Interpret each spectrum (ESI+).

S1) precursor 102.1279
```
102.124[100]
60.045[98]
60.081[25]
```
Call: Losses from the precursor: C3H6 to 60.081. Low-mass fragments fit 60.081 C3H10N+. Observed at 0.1 min.

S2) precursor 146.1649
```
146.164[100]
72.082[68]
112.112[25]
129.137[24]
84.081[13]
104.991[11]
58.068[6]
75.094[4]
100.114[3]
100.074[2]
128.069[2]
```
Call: Composition C7H20N3+; not identified further. This scan alone may not settle the call. Observed at 0.1 min.

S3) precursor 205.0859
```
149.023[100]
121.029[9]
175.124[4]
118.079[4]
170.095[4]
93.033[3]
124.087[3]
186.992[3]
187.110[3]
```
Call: Likely Monobutyl phthalate, CCCCOC(=O)c1ccccc1C(=O)O (C12H14O4, [M+H-H2O]+). Likely class: Benzene and substituted derivatives. This scan alone may not settle the call. Observed at 0.1 min.
Fragment ions: 121.029 = C7H5O2+ (*c1ccccc1C(=O)O); 149.023 = C8H5O3+ (*C(=O)c1ccccc1C(=O)O)
Structure candidates for C12H14O4 [M+H-H2O]+, most likely first: Monobutyl phthalate, CCCCOC(=O)c1ccccc1C(=O)O 0.74; not listed 0.26

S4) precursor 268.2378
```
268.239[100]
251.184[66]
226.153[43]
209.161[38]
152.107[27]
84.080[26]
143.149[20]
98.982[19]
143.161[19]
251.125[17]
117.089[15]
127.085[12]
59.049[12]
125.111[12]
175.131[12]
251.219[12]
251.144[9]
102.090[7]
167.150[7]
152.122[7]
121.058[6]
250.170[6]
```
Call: Low-mass fragments fit 84.080 C5H10N+, 59.049 C3H7O+. Commonly read as 84.080 (lysine or pipecolate immonium), though other structures fit. Observed at 0.1 min.

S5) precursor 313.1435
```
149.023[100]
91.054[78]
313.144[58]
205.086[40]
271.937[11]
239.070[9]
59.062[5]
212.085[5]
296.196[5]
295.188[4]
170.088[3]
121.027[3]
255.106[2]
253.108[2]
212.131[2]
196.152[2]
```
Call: [M+H]+ of C19H20O4; probably Benzyl butyl phthalate, CCCCOC(=O)c1ccccc1C(=O)OCc1ccccc1 or a near isomer. Likely class: Benzene and substituted derivatives. Observed at 0.1 min.
Fragment ions: 91.054 = C7H7+; 149.023 = C8H5O3+; 205.086 = C12H13O3+; 239.070 = C15H11O3+ loss of C4H10O; 313.144 = C19H21O4+ (precursor)
Structure candidates for C19H20O4 [M+H]+, most likely first: Benzyl butyl phthalate, CCCCOC(=O)c1ccccc1C(=O)OCc1ccccc1 0.44; not listed 0.56

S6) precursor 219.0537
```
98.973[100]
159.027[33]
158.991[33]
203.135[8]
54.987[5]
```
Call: Reads as metal adduct ion. Observed at 0.2 min.

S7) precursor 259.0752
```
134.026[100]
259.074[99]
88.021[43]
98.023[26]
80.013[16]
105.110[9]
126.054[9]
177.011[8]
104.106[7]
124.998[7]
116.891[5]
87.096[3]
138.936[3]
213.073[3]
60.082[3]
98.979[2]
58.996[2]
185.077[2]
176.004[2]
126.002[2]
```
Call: Ranked ion formulas (unconfirmed): C10H15N2O4S+ 0.71. The first would be C10H14N2O4S as [M+H]+. Under C10H15N2O4S+: fragments: 177.011 C8H5N2OS+, 134.026 C4H8NO2S+, 126.054 C6H8NO2+, 124.998 C4HN2O3+, 98.023 C4H4NO2+, 88.021 C3H6NS+, 80.013 C4H2NO+. Observed at 0.4 min.

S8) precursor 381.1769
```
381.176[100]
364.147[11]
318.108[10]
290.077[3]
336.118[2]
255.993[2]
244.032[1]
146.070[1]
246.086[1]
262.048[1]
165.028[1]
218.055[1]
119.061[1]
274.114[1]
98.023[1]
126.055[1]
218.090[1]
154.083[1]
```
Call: Losses from the precursor: C2H7N to 336.118. Ranked ion formulas (unconfirmed): C17H25N4O6+ 0.60. Under C17H25N4O6+: main product ions: 364.147 C17H22N3O6+, 336.118 C15H18N3O6+, 318.108 C15H16N3O5+, 246.086 C12H12N3O3+, 218.055 C10H8N3O3+, 154.083 C3H12N3O4+, 146.070 C8H8N3+, 126.055 C6H8NO2+, 119.061 C7H7N2+. Observed at 0.5 min.

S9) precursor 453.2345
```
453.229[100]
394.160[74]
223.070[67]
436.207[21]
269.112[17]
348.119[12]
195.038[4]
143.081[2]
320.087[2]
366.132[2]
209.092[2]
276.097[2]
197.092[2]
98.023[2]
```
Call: Losses from the precursor: NH3 to 436.207, C3H9N to 394.160. Ranked ion formulas (unconfirmed): C21H33N4O7+ 0.60. Under C21H33N4O7+: assigned ions: 436.207 C21H30N3O7+, 394.160 C18H24N3O7+, 269.112 C12H17N2O5+, 223.070 C10H11N2O4+. Observed at 0.5 min.

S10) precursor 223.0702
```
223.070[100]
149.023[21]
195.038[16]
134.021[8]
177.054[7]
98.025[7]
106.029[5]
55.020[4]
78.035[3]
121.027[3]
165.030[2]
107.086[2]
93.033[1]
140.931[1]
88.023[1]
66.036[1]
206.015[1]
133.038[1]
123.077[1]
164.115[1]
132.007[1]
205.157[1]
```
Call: Losses from the precursor: C2H4 to 195.038. Observed at 0.5 min.

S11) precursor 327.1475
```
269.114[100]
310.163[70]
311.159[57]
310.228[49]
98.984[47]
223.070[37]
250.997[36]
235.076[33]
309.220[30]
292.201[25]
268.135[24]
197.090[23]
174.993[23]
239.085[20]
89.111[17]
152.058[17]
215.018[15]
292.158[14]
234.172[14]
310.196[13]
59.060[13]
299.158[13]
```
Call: Low-mass fragments fit 59.060 C2H7N2+. Observed at 0.5 min.

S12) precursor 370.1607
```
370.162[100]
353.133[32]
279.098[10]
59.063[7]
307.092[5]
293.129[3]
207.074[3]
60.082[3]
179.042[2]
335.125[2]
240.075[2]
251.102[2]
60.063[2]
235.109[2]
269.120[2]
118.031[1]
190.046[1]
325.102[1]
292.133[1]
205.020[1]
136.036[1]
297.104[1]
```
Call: Ion formula probably C16H24N3O7+. Observed at 0.5 min.
Fragment ions: 235.109 = C12H15N2O3+; 240.075 = C13H10N3O2+; 251.102 = C12H15N2O4+; 279.098 = C13H15N2O5+ loss of C3H9NO2; 307.092 = C14H15N2O6+ loss of C2H9NO; 335.125 = C16H19N2O6+ loss of H2O + NH3; 353.133 = C16H21N2O7+ loss of NH3; 370.162 = C16H24N3O7+ (precursor)

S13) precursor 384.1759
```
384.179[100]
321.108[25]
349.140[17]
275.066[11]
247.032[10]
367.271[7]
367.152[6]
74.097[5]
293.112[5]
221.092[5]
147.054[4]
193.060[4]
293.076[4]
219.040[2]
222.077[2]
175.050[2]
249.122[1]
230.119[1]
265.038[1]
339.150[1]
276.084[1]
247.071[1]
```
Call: Losses from the precursor: H2O + NH3 to 349.140, C3H9NO2 to 293.112. Ranked ion formulas (unconfirmed): C17H26N3O7+ 0.64. Under C17H26N3O7+: main product ions: 367.152 C17H23N2O7+, 349.140 C17H21N2O6+, 321.108 C15H17N2O6+, 293.112 C14H17N2O5+, 276.084 C9H14N3O7+, 249.122 C13H17N2O3+, 230.119 C14H16NO2+, 222.077 C11H12NO4+, 221.092 C11H13N2O3+, 193.060 C9H9N2O3+, 175.050 C9H7N2O2+, 147.054 C8H7N2O+, 74.097 C4H12N+. Observed at 0.5 min.

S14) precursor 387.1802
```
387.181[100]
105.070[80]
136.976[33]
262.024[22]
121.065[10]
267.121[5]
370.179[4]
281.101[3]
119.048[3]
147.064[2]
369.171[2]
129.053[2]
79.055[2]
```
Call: [M+H]+ of C22H26O6; best candidate, uncertain: Cc1ccc(C2OC3COC(c4ccc(C)cc4)OC3C(C(O)CO)O2)cc1. Observed at 0.5 min.
Fragment ions: 105.070 = C8H9+; 121.065 = C8H9O+; 267.121 = C14H19O5+; 281.101 = C14H17O6+; 387.181 = C22H27O6+ (precursor)
Structure candidates for C22H26O6 [M+H]+, most likely first: Cc1ccc(C2OC3COC(c4ccc(C)cc4)OC3C(C(O)CO)O2)cc1 0.59; Cc1ccccc1C1OC2COC(c3ccccc3C)OC2C(C(O)CO)O1 0.03; not listed 0.38

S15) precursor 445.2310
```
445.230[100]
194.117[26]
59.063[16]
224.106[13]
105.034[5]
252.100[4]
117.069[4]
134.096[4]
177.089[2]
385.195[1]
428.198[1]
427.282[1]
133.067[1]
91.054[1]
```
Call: Low-mass fragments fit 134.096 C9H12N+, 117.069 C9H9+. Observed at 0.6 min.

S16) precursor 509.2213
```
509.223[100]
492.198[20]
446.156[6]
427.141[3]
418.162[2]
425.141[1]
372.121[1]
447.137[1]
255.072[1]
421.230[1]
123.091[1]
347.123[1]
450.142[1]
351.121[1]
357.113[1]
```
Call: Ranked ion formulas (unconfirmed): C27H33N4O4S+ 0.18. Observed at 0.6 min.

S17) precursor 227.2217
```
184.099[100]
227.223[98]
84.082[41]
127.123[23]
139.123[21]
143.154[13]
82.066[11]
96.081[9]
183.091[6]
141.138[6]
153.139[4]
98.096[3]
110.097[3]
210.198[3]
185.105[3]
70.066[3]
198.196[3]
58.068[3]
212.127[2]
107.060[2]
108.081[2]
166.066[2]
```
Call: Ion formula probably C12H27N4+. The call may need more than this one scan. Observed at 0.7 min.

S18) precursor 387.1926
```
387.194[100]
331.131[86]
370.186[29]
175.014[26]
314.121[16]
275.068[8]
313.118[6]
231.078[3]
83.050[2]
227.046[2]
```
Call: Ion formula probably C21H27N2O5+. This scan alone may not settle the call. Observed at 0.8 min.

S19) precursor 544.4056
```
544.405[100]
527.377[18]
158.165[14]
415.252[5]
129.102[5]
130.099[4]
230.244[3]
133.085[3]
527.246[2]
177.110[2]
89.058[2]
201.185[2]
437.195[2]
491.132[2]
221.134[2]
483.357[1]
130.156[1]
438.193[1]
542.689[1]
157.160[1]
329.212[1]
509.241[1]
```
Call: Ion formula probably C26H58NO10+. The call may need more than this one scan. Observed at 0.8 min.
Fragment ions: 89.058 = C4H9O2+; 133.085 = C6H13O3+; 201.185 = C12H25O2+; 221.134 = C17H17+; 415.252 = C18H39O10+; 527.377 = C26H55O10+ loss of NH3; 544.405 = C26H58NO10+ (precursor)

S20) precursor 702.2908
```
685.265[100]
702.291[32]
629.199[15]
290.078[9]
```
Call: Losses from the precursor: NH3 to 685.265. Ranked ion formulas (unconfirmed): C37H43F3NO9+ 0.64; C39H44NO11+ 0.29. The first would be C37H39F3O9 as [M+NH4]+. Under C37H43F3NO9+: main product ions: 685.265 C37H40F3O9+, 629.199 C33H32F3O9+. Observed at 0.8 min.

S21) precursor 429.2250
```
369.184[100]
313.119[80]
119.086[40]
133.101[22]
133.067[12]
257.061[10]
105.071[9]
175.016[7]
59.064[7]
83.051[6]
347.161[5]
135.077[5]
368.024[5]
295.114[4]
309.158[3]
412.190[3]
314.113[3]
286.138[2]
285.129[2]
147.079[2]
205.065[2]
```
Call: Low-mass fragments fit 133.101 C10H13+, 119.086 C9H11+, 105.071 C8H9+. Observed at 0.8 min.

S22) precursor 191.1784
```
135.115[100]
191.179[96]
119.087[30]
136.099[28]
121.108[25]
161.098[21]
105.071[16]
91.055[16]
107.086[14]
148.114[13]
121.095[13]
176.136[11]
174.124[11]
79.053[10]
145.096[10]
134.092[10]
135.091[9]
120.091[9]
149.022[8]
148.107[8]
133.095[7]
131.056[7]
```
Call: Ion formula probably C14H23+. This scan alone may not settle the call. Observed at 0.9 min.

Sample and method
Organism or sample type: Homo sapiens
Run details: strain: HuH-7 Lok; genotype: PPP1R3B knockdown (shRNA 2640); method: positive mode QTOF lipidomics; time: 24 h; material: cultured hepatoma cells; treatment: oleic acid 200 uM; medium: delipidated serum DMEM
Study: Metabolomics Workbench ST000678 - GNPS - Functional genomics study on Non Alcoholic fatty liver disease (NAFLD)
